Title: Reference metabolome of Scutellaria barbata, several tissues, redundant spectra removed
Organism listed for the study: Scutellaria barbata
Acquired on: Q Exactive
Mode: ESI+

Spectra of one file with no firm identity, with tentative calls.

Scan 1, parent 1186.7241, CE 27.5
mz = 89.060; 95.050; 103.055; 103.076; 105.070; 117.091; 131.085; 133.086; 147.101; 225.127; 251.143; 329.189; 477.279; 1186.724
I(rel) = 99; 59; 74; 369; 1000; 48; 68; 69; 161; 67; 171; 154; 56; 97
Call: Fragments with one fitting formula: 147.101 C7H15O3+, 133.086 C6H13O3+, 131.085 C10H11+, 105.070 C8H9+, 103.076 C5H11O2+, 103.055 C8H7+, 95.050 C6H7O+, 89.060 C4H9O2+. Formula: undetermined. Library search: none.

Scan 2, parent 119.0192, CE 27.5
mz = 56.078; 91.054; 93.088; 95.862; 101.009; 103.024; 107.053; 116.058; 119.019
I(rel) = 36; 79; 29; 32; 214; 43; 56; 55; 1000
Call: Neutral losses: H2O to 101.009. Formula: undetermined. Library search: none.

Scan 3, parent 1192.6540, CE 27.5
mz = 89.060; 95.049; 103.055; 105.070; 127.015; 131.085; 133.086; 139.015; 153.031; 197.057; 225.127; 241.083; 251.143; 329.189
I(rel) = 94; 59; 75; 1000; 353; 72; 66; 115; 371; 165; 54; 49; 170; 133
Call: Fragments with one fitting formula: 133.086 C6H13O3+, 131.085 C10H11+, 105.070 C8H9+, 103.055 C8H7+, 95.049 C6H7O+, 89.060 C4H9O2+. Formula: undetermined. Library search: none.
